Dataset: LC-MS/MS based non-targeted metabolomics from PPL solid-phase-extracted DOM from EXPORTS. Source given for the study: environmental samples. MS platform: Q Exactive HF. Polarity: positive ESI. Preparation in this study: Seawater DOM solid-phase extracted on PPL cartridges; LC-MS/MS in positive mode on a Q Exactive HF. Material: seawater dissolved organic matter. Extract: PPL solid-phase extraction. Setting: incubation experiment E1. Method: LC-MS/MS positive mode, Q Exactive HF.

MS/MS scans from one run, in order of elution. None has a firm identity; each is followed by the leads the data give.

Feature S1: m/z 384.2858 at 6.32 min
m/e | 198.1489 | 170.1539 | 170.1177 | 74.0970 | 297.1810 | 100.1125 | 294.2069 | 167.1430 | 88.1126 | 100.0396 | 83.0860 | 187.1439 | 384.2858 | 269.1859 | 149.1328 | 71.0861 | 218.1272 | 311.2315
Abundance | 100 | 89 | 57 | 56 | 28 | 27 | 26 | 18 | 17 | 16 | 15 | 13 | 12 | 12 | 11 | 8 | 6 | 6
label | C11H20NO2+ | C10H20NO+ | C9H16NO2+ | C4H12N+ | C15H25N2O4+ (loss of C5H13N) | C6H14N+ | C17H28NO3+ (loss of C3H10N2O) | C11H19O+ | C5H14N+ | C4H6NO2+ | C6H11+ | C9H19N2O2+ | C20H38N3O4+ precursor | - | C11H17+ | C5H11+ | - | -
Best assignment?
Likely formula C20H37N3O4 ([M+H]+, ion C20H38N3O4+). Confidence 0.75.

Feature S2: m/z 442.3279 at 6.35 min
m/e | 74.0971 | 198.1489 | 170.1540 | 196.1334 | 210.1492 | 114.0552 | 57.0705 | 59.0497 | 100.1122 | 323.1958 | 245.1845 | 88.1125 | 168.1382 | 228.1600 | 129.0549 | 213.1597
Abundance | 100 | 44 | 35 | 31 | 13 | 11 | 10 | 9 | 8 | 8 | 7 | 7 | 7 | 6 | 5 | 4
label | C4H12N+ | C11H20NO2+ | C10H20NO+ | C11H18NO2+ | C12H20NO2+ | C5H8NO2+ | C4H9+ | C3H7O+ | C6H14N+ | - | - | C5H14N+ | C10H18NO+ | C12H22NO3+ | C6H9O3+ | C11H21N2O2+
Identity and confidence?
Likely formula C23H43N3O5 ([M+H]+, ion C23H44N3O5+). A better scan would help confirm this. Confidence 0.90.

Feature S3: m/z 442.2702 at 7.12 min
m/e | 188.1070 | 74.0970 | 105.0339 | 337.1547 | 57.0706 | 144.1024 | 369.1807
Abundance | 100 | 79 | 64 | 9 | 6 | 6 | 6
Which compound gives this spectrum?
Low-mass fragments fit 144.1024 C7H14NO2+, 74.0970 C4H12N+. No confident formula. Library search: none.

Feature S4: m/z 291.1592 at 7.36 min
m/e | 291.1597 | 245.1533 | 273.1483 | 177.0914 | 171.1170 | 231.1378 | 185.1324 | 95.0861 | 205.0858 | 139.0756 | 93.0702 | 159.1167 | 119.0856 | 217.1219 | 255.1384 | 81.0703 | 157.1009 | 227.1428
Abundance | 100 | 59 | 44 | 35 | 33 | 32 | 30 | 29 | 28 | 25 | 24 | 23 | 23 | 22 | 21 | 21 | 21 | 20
label | C17H23O4+ precursor | - | - | C11H13O2+ | C13H15+ | C15H19O2+ (loss of C2H4O2) | C14H17+ | C7H11+ | C12H13O3+ (loss of C5H10O) | C8H11O2+ | C7H9+ | C12H15+ | C9H11+ | - | C17H19O2+ (loss of 2 H2O) | C6H9+ | C12H13+ | -
Identity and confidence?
Composition C17H23O4+; not identified further. Confidence 0.99.

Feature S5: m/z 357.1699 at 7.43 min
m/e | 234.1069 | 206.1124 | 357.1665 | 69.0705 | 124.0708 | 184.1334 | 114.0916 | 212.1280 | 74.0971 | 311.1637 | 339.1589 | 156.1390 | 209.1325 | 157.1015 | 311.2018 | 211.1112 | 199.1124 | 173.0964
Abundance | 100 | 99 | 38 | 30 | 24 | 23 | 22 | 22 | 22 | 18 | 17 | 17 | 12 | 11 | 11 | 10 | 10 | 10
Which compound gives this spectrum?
Ion formula probably C21H25O5+. Some main peaks are unassigned, so the spectrum may be mixed.

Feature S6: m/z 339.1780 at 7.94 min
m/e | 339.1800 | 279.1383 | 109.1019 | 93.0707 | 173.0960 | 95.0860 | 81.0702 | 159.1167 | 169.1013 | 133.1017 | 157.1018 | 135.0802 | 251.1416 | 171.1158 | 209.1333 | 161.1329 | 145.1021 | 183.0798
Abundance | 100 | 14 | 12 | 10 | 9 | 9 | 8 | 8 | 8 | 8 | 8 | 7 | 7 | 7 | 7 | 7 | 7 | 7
label | C16H28NaO6+ precursor | - | C8H13+ | C7H9+ | C12H13O+ | C7H11+ | C6H9+ | C12H15+ | C13H13+ | C10H13+ | C12H13+ | C9H11O+ | - | - | - | C12H17+ | C11H13+ | -
What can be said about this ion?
Ion formula probably C16H28NaO6+. This spectrum alone may not be enough to confirm it. Confidence 0.68.

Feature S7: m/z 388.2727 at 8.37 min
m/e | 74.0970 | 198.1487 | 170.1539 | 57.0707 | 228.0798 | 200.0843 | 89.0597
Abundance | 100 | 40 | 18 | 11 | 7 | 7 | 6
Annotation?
Low-mass fragments fit 89.0597 C4H9O2+, 74.0970 C4H12N+. No confident formula. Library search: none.

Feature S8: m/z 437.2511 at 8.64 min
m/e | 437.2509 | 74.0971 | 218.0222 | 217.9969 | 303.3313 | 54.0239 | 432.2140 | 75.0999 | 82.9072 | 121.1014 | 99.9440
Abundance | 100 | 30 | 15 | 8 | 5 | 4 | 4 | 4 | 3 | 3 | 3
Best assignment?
Composition C22H38NaO7+; not identified further. Another ion of the same compound would help confirm this.

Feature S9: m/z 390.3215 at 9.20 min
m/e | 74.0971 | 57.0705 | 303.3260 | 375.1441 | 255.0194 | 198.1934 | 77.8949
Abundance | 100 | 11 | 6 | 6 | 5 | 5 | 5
label | C4H12N+ | C4H9+ | - | - | - | - | -
Annotation?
Ion formula probably C21H44NO5+. Confidence 0.71.

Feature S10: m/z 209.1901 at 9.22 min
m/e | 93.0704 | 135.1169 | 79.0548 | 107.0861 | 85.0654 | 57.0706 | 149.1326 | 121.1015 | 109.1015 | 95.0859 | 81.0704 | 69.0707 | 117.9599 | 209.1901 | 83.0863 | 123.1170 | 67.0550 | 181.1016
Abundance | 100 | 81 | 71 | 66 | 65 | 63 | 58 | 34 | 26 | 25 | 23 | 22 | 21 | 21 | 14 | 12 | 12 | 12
label | C7H9+ | C10H15+ (loss of C4H10O) | C6H7+ | C8H11+ | C5H9O+ | C4H9+ | C11H17+ (loss of C3H8O) | C9H13+ (loss of C5H12O) | C8H13+ | C7H11+ | C6H9+ | C5H9+ | - | C14H25O+ precursor | C6H11+ | C9H15+ (loss of C5H10O) | C5H7+ | -
Best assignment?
Likely formula C14H24O ([M+H]+, ion C14H25O+). Confidence 0.71.

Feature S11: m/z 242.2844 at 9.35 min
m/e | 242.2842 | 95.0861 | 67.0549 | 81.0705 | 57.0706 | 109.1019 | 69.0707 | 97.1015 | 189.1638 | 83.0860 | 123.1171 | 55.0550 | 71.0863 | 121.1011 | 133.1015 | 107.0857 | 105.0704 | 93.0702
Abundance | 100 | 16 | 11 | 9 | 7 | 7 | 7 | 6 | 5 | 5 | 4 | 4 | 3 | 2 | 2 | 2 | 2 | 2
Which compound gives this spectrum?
Composition C16H36N+; not identified further.

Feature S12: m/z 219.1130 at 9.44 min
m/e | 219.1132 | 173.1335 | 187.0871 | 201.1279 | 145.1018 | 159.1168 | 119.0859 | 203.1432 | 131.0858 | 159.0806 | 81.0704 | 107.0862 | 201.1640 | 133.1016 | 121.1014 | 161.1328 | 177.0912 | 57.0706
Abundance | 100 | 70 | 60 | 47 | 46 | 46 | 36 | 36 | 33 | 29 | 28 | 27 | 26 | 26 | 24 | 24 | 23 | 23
label | C12H15N2O2+ precursor | - | C11H11N2O+ (loss of CH4O) | - | C11H13+ (loss of CH2N2O2) | - | C9H11+ | - | C10H11+ (loss of C2H4N2O2) | C11H11O+ (loss of CH4N2O) | C6H9+ | C8H11+ | - | C10H13+ (loss of C2H2N2O2) | C9H13+ (loss of C3H2N2O2) | - | C11H13O2+ (loss of CH2N2) | C4H9+
Identity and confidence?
Ion formula probably C12H15N2O2+. This spectrum alone may not be enough to confirm it. Confidence 0.79.
Possible structures for C12H14N2O2 [M+H]+ (probability): 2,2,4-trimethyl-6-nitro-1H-quinoline, CC1=CC(C)(C)Nc2ccc([N+](=O)[O-])cc21, p=0.22 | 2,2,4-trimethyl-7-nitro-1H-quinoline, CC1=CC(C)(C)Nc2cc([N+](=O)[O-])ccc21, p=0.15 | 1,3,3-trimethyl-2-methylidene-5-nitroindole, C=C1N(C)c2ccc([N+](=O)[O-])cc2C1(C)C, p=0.04 | something else, p=0.59

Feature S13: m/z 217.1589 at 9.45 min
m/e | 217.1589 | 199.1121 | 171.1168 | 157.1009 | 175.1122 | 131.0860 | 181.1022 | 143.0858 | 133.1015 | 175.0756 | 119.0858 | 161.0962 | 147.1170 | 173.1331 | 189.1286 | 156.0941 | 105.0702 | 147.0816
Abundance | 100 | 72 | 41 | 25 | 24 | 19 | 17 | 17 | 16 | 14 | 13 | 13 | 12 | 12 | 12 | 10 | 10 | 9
label | C15H21O+ precursor | - | C13H15+ (loss of C2H6O) | C12H13+ (loss of C3H8O) | C12H15O+ (loss of C3H6) | C10H11+ (loss of C5H10O) | - | C11H11+ (loss of C4H10O) | C10H13+ (loss of C5H8O) | - | C9H11+ (loss of C6H10O) | C11H13O+ (loss of C4H8) | C11H15+ (loss of C4H6O) | C13H17+ (loss of C2H4O) | C13H17O+ (loss of C2H4) | C12H12+• | C8H9+ | C10H11O+ (loss of C5H10)
Best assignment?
Composition C15H21O+; not identified further. Confidence 0.97.

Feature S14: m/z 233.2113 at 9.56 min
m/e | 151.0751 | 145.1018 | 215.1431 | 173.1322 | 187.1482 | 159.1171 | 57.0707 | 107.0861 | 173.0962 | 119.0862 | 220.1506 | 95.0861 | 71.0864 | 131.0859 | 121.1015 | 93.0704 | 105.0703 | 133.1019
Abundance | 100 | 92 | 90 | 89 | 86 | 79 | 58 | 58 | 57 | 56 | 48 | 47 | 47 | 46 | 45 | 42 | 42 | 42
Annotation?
Likely formula C13H28O3 ([M+H]+, ion C13H29O3+).

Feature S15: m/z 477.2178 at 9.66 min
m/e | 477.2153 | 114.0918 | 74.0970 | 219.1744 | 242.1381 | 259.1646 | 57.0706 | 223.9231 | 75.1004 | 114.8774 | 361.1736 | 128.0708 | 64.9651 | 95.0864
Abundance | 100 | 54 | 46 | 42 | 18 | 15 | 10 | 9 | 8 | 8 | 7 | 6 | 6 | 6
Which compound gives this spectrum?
Low-mass fragments fit 128.0708 C6H10NO2+, 114.0918 C6H12NO+, 74.0970 C4H12N+. No confident formula. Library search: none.

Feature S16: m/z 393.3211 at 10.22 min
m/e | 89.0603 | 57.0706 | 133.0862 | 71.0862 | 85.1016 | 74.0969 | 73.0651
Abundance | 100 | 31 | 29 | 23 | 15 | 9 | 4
label | - | C4H9+ | - | C5H11+ | C6H13+ | - | C4H9O+
What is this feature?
[M+H]+ of C21H44O6; a weak lead is 2-[2-[2-[2-(2-undecoxyethoxy)ethoxy]ethoxy]ethoxy]ethanol, CCCCCCCCCCCOCCOCCOCCOCCOCCO or something close to it. Likely class: Organooxygen compounds. Confidence 0.70.
Possible structures for C21H44O6 [M+H]+ (probability): 2-[2-[2-[2-(2-undecoxyethoxy)ethoxy]ethoxy]ethoxy]ethanol, CCCCCCCCCCCOCCOCCOCCOCCOCCO, p=0.70 | something else, p=0.30

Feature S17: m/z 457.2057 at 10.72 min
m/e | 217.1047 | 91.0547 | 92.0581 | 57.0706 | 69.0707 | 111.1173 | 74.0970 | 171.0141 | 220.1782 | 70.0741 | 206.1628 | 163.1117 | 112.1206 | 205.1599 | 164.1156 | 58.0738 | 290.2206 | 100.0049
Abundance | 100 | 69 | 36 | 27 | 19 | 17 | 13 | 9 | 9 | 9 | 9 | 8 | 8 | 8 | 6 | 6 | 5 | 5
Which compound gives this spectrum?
Low-mass fragments fit 111.1173 C8H15+, 91.0547 C7H7+, 74.0970 C4H12N+. Commonly read as 91.0547 (benzyl or tropylium), though other structures fit. No confident formula. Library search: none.

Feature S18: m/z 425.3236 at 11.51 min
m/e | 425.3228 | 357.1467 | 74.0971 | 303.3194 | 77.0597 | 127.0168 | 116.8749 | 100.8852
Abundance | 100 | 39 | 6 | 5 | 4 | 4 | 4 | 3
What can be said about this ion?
Low-mass fragments fit 77.0597 C3H9O2+, 74.0971 C4H12N+. No confident formula. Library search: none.

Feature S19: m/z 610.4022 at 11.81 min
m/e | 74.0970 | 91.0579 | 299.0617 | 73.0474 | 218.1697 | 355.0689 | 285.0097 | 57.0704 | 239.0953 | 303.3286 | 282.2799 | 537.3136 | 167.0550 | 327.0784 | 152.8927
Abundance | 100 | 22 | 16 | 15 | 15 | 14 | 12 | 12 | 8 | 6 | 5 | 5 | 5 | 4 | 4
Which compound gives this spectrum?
Low-mass fragments fit 74.0970 C4H12N+, 57.0704 C4H9+. No confident formula. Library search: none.

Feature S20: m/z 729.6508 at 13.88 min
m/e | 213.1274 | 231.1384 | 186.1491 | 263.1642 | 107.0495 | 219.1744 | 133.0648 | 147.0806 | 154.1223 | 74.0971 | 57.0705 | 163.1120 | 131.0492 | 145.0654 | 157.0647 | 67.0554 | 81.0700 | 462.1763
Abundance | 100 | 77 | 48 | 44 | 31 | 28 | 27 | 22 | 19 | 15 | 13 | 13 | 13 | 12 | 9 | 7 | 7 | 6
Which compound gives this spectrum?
Low-mass fragments fit 163.1120 C11H15O+, 147.0806 C10H11O+, 133.0648 C9H9O+, 131.0492 C9H7O+, 107.0495 C7H7O+, 81.0700 C6H9+, 74.0971 C4H12N+, 57.0705 C4H9+. No confident formula. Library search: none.
